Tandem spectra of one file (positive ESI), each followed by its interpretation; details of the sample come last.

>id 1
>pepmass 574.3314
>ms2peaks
497.2914;7 <C30H41O6+ (C2H7NO2 lost)>
458.2609;29
457.2587;100 <C27H37O6+>
398.2387;20
397.2376;74 <C25H33O4+>
315.1949;7 <C20H27O3+>
298.1871;6
297.1833;34 <C20H25O2+>
279.1742;15 <C20H23O+>
269.1869;5 <C19H25O+>
255.1732;19 <C18H23O+>
253.1573;5 <C18H21O+>
197.1317;5 <C15H17+>
83.0513;29
Result: Ion C32H48NO8+, likely [M+NH4]+ of C32H44O8; structure open. (p = 0.85). Retention time: 7.7 min.

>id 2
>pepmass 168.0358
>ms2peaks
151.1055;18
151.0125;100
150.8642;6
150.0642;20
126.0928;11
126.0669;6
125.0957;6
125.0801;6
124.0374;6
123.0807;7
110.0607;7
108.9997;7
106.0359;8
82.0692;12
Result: Not annotated. Retention time: 7.8 min.

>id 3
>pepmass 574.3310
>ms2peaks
497.2943;10 <C30H41O6+ (C2H7NO2 lost)>
458.2621;32
457.2575;100 <C27H37O6+>
398.2402;18
397.2383;84 <C25H33O4+>
357.2050;7 <C22H29O4+>
315.1942;10 <C20H27O3+>
298.1851;7
297.1842;41 <C20H25O2+>
279.1734;15 <C20H23O+>
269.1892;8 <C19H25O+>
255.1716;18 <C18H23O+>
197.1313;6 <C15H17+>
83.0514;32
Result: Ion C32H48NO8+, likely [M+NH4]+ of C32H44O8; structure open. (p = 0.85). Retention time: 7.8 min.

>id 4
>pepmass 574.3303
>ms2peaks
458.2613;33
457.2587;100 <C27H37O6+>
398.2379;17
397.2371;77 <C25H33O4+>
315.1916;7 <C20H27O3+>
298.1886;7
297.1842;32 <C20H25O2+>
297.1486;25 <C19H21O3+>
279.1739;8 <C20H23O+>
279.1375;10 <C19H19O2+>
255.1720;24 <C18H23O+>
145.0647;52 <C10H9O+>
139.0750;17 <C8H11O2+>
83.0511;27
Result: Ion C32H48NO8+, likely [M+NH4]+ of C32H44O8; structure open. (p = 0.84). Retention time: 8.0 min.

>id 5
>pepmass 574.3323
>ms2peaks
497.2861;9 <C30H41O6+ (C2H7NO2 lost)>
459.2659;6
458.2600;29
457.2580;100 <C27H37O6+>
398.2385;19
397.2364;70 <C25H33O4+>
357.2030;6 <C22H29O4+>
298.1822;8
297.1844;32 <C20H25O2+>
279.1739;11 <C20H23O+>
256.1764;4
255.1728;24 <C18H23O+>
197.1326;4 <C15H17+>
83.0513;25
Result: Ion C32H48NO8+, likely [M+NH4]+ of C32H44O8; structure open. (p = 0.85). Retention time: 7.8 min.

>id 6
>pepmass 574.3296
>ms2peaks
497.2879;7 <C30H41O6+ (C2H7NO2 lost)>
458.2622;25
457.2599;100 <C27H37O6+>
398.2387;19
397.2378;71 <C25H33O4+>
325.1758;7 <C21H25O3+>
297.1835;38 <C20H25O2+>
297.1474;18 <C19H21O3+>
279.1717;9 <C20H23O+>
279.1367;7 <C19H19O2+>
255.1741;18 <C18H23O+>
145.0646;44 <C10H9O+>
139.0764;12 <C8H11O2+>
83.0514;26
Result: Ion C32H48NO8+, likely [M+NH4]+ of C32H44O8; structure open. (p = 0.83). Retention time: 8.0 min.

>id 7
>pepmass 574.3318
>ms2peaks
497.2895;8 <C30H41O6+ (C2H7NO2 lost)>
459.2665;5
458.2610;33
457.2583;100 <C27H37O6+>
398.2395;22
397.2359;79 <C25H33O4+>
315.1931;6 <C20H27O3+>
298.1879;8
297.1844;40 <C20H25O2+>
279.1729;12 <C20H23O+>
255.1738;25 <C18H23O+>
237.1627;5 <C18H21+>
197.1315;5 <C15H17+>
83.0514;34
Result: Ion C32H48NO8+, likely [M+NH4]+ of C32H44O8; structure open. (p = 0.85). Retention time: 7.7 min.

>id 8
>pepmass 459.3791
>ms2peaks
442.3748;36
441.3719;100 <C30H49O2+ (H2O lost)>
424.3621;16
423.3605;51 <C30H47O+ (2 H2O lost)>
414.3803;25
413.3767;74 <C29H49O+ (CH2O2 lost)>
395.3649;28 <C29H47+ (CH2O2 + H2O lost)>
191.1426;47 <C13H19O+>
175.1470;26
173.1314;18 <C13H17+>
165.1262;38 <C11H17O+>
161.1322;33
147.1169;65 <C11H15+>
125.1325;20 <C9H17+>
Result: Ion C30H51O3+, likely [M+H]+ of C30H50O3; structure open. (p = 0.87). Retention time: 8.1 min.

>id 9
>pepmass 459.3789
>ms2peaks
442.3730;33
441.3712;100 <C30H49O2+ (H2O lost)>
424.3647;19
423.3600;53 <C30H47O+ (2 H2O lost)>
414.3783;23
413.3766;69 <C29H49O+ (CH2O2 lost)>
395.3658;34 <C29H47+ (CH2O2 + H2O lost)>
191.1419;58 <C13H19O+>
175.1472;24
173.1316;23 <C13H17+>
165.1266;35 <C11H17O+>
161.1315;33
147.1166;68 <C11H15+>
125.1325;16 <C9H17+>
Result: Ion C30H51O3+, likely [M+H]+ of C30H50O3; structure open. (p = 0.87). Retention time: 8.0 min.

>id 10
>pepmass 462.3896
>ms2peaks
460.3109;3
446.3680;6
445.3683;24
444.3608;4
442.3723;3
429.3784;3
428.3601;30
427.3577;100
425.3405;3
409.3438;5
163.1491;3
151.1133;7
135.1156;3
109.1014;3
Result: Tentative formulas, best first: C29H52NO3+ (score 0.20, explains 82%). By mass alone: 151.1133 C10H15O+. Retention time: 7.8 min.

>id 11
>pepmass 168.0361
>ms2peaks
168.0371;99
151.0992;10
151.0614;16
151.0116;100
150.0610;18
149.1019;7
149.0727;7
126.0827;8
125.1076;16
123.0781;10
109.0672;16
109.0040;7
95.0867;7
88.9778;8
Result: Not annotated. Retention time: 7.7 min.

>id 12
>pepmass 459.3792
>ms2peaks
442.3752;33
441.3715;100 <C30H49O2+ (H2O lost)>
424.3645;19
423.3608;52 <C30H47O+ (2 H2O lost)>
414.3804;23
413.3771;67 <C29H49O+ (CH2O2 lost)>
395.3664;33 <C29H47+ (CH2O2 + H2O lost)>
191.1424;47 <C13H19O+>
175.1474;22
173.1312;19 <C13H17+>
165.1265;30 <C11H17O+>
161.1323;28
149.1314;12
147.1163;58 <C11H15+>
Result: Ion C30H51O3+, likely [M+H]+ of C30H50O3; structure open. (p = 0.87). Retention time: 8.0 min.

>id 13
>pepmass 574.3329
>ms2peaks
497.2892;7 <C30H41O6+ (C2H7NO2 lost)>
459.2653;4
458.2607;29
457.2587;100 <C27H37O6+>
398.2422;23
397.2377;79 <C25H33O4+>
315.1950;6 <C20H27O3+>
298.1854;9
297.1826;34 <C20H25O2+>
279.1740;11 <C20H23O+>
269.1853;7
255.1714;19 <C18H23O+>
253.1554;5 <C18H21O+>
83.0518;27
Result: Ion C32H48NO8+, likely [M+NH4]+ of C32H44O8; structure open. (p = 0.85). Retention time: 7.7 min.

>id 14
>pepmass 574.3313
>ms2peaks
458.2582;26 <C26H36NO6+>
457.2589;100 <C27H37O6+>
398.2431;21
397.2356;67 <C25H33O4+>
379.2286;6
298.1850;7 <C12H28NO7+>
297.1854;27 <C20H25O2+>
297.1478;19 <C19H21O3+>
279.1728;8 <C20H23O+>
279.1366;7 <C19H19O2+>
255.1727;20 <C18H23O+>
145.0651;45 <C10H9O+>
139.0766;12 <C8H11O2+>
83.0515;24
Result: Best ion formula, uncertain: C32H48NO8+. (p = 0.85). Retention time: 8.0 min.

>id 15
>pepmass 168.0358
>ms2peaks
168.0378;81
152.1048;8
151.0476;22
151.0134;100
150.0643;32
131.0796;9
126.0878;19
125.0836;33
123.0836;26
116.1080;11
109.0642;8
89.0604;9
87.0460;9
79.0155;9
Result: Unknown. Retention time: 7.9 min.

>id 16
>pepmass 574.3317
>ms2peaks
497.2886;8 <C30H41O6+ (C2H7NO2 lost)>
459.2647;6
458.2609;32
457.2589;100 <C27H37O6+>
398.2393;18
397.2369;72 <C25H33O4+>
298.1857;7
297.1842;34 <C20H25O2+>
279.1715;12 <C20H23O+>
269.1890;6 <C19H25O+>
255.1726;23 <C18H23O+>
253.1573;5 <C18H21O+>
197.1334;5 <C15H17+>
83.0511;30
Result: Ion C32H48NO8+, likely [M+NH4]+ of C32H44O8; structure open. (p = 0.85). Retention time: 7.8 min.

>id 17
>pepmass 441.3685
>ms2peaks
441.3704;98 <precursor>
439.3561;50
423.3600;62 <C30H47O+ (H2O lost)>
414.3812;31
413.3749;84 <C29H49O+ (CO lost)>
395.3624;47 <C29H47+ (CH2O2 lost)>
191.1421;71 <C13H19O+>
175.1469;43
173.1314;38 <C13H17+>
165.1268;55 <C11H17O+>
163.1474;24
161.1310;52
147.1165;100 <C11H15+>
109.1009;20 <C8H13+>
Result: Best ion formula, uncertain: C30H49O2+. Possibly formed in the source. (p = 0.78). Retention time: 8.0 min.

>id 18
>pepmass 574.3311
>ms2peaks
497.2863;9 <C30H41O6+ (C2H7NO2 lost)>
459.2627;7
458.2613;34
457.2570;100 <C27H37O6+>
398.2387;19
397.2351;63 <C25H33O4+>
357.2029;8 <C22H29O4+>
315.1966;7 <C20H27O3+>
298.1852;10
297.1827;38 <C20H25O2+>
279.1746;9 <C20H23O+>
269.1881;8 <C19H25O+>
255.1735;16 <C18H23O+>
83.0510;26
Result: Ion C32H48NO8+, likely [M+NH4]+ of C32H44O8; structure open. (p = 0.84). Retention time: 7.8 min.

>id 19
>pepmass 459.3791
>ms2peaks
442.3757;36
441.3707;100 <C30H49O2+ (H2O lost)>
439.3530;13
424.3661;15
423.3597;53 <C30H47O+ (2 H2O lost)>
414.3779;23
413.3770;75 <C29H49O+ (CH2O2 lost)>
395.3648;32 <C29H47+ (CH2O2 + H2O lost)>
191.1423;46 <C13H19O+>
175.1475;20
173.1320;22 <C13H17+>
165.1268;35 <C11H17O+>
161.1321;29
147.1166;56 <C11H15+>
Result: Ion C30H51O3+, likely [M+H]+ of C30H50O3; structure open. (p = 0.87). Retention time: 8.0 min.

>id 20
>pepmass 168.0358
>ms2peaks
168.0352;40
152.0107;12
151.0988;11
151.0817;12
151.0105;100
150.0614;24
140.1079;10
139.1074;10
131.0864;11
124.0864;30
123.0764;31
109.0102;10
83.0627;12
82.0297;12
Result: Unassigned. Retention time: 7.8 min.

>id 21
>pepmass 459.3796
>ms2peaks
442.3748;35
441.3720;100 <C30H49O2+ (H2O lost)>
424.3645;22
423.3615;56 <C30H47O+ (2 H2O lost)>
414.3798;26
413.3774;75 <C29H49O+ (CH2O2 lost)>
395.3652;38 <C29H47+ (CH2O2 + H2O lost)>
191.1423;48 <C13H19O+>
175.1471;26
173.1317;22 <C13H17+>
165.1268;39 <C11H17O+>
161.1316;31
147.1166;66 <C11H15+>
125.1326;19 <C9H17+>
Result: Ion C30H51O3+, likely [M+H]+ of C30H50O3; structure open. (p = 0.87). Retention time: 8.1 min.

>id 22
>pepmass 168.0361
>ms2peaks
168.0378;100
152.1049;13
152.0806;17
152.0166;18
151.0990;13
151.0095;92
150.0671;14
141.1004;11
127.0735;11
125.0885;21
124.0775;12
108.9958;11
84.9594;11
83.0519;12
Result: Losses from the precursor: NH3 to 151.0095. Retention time: 7.9 min.

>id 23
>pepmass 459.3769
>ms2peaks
442.3758;39
441.3697;100 <C30H49O2+ (H2O lost)>
439.3572;18
424.3650;14
423.3615;44 <C30H47O+ (2 H2O lost)>
414.3799;21
413.3748;67 <C29H49O+ (CH2O2 lost)>
395.3650;32 <C29H47+ (CH2O2 + H2O lost)>
191.1418;55 <C13H19O+>
175.1465;26
165.1260;32 <C11H17O+>
161.1324;25
149.1306;14
147.1163;59 <C11H15+>
Result: Ion C30H51O3+, likely [M+H]+ of C30H50O3; structure open. (p = 0.87). Retention time: 8.0 min.

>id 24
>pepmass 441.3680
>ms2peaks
441.3690;100 <precursor>
439.3541;62
423.3597;80 <C30H47O+ (H2O lost)>
413.3793;87 <C29H49O+ (CO lost)>
395.3676;55 <C29H47+ (CH2O2 lost)>
329.2810;24 <C23H37O+>
191.1412;62 <C13H19O+>
175.1478;32
173.1319;33 <C13H17+>
165.1244;27
163.1470;26
161.1316;43
147.1156;85 <C11H15+>
109.1023;23 <C8H13+>
Result: Best ion formula, uncertain: C30H49O2+. A better scan would help confirm this. (p = 0.68). Retention time: 8.0 min.

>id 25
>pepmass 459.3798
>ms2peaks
442.3758;35
441.3721;100 <C30H49O2+ (H2O lost)>
424.3644;18
423.3615;55 <C30H47O+ (2 H2O lost)>
414.3800;23
413.3769;73 <C29H49O+ (CH2O2 lost)>
395.3665;30 <C29H47+ (CH2O2 + H2O lost)>
191.1423;44 <C13H19O+>
175.1475;23
173.1317;18 <C13H17+>
165.1265;36 <C11H17O+>
161.1319;31
147.1167;60 <C11H15+>
125.1330;19 <C9H17+>
Result: Ion C30H51O3+, likely [M+H]+ of C30H50O3; structure open. (p = 0.87). Retention time: 8.1 min.

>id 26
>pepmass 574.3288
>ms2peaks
458.2640;35
457.2588;100 <C27H37O6+>
398.2418;19
397.2375;79 <C25H33O4+>
325.1805;8 <C21H25O3+>
315.1930;9 <C20H27O3+>
297.1823;32 <C20H25O2+>
297.1485;27 <C19H21O3+>
279.1720;14 <C20H23O+>
279.1377;14 <C19H19O2+>
255.1729;23 <C18H23O+>
145.0646;49 <C10H9O+>
139.0756;19 <C8H11O2+>
83.0511;28
Result: Best ion formula, uncertain: C32H48NO8+. (p = 0.85). Retention time: 7.9 min.

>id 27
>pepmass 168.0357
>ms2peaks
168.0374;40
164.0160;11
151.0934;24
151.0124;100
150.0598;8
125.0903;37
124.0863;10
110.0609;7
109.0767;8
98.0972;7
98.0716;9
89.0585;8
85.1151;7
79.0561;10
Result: No confident match or formula. Retention time: 7.9 min.

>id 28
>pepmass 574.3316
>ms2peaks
497.2940;11 <C30H41O6+ (C2H7NO2 lost)>
458.2606;29
457.2568;100 <C27H37O6+>
398.2415;20
397.2374;78 <C25H33O4+>
379.2262;6 <C25H31O3+>
357.2037;6 <C22H29O4+>
315.1936;9 <C20H27O3+>
298.1885;10
297.1832;31 <C20H25O2+>
279.1730;12 <C20H23O+>
255.1718;21 <C18H23O+>
227.1409;5 <C16H19O+>
83.0517;32
Result: Ion C32H48NO8+, likely [M+NH4]+ of C32H44O8; structure open. (p = 0.85). Retention time: 7.7 min.

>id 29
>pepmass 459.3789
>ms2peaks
442.3774;30
441.3710;100 <C30H49O2+ (H2O lost)>
439.3535;27
423.3609;45 <C30H47O+ (2 H2O lost)>
414.3783;26
413.3746;77 <C29H49O+ (CH2O2 lost)>
395.3673;29 <C29H47+ (CH2O2 + H2O lost)>
191.1425;31 <C13H19O+>
175.1466;22
173.1314;20 <C13H17+>
165.1263;29 <C11H17O+>
161.1317;27
147.1165;50 <C11H15+>
125.1321;22 <C9H17+>
Result: Ion C30H51O3+, likely [M+H]+ of C30H50O3; structure open. (p = 0.87). Retention time: 8.1 min.

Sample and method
Source given for the study: eudicotyledons
MS platform: Maxis II q-TOF
Study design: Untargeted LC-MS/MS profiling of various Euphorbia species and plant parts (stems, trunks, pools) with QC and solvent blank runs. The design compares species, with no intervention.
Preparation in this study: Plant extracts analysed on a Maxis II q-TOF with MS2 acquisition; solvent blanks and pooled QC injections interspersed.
Study: Various plant parts
Keywords: Euphorbia, LC-MS
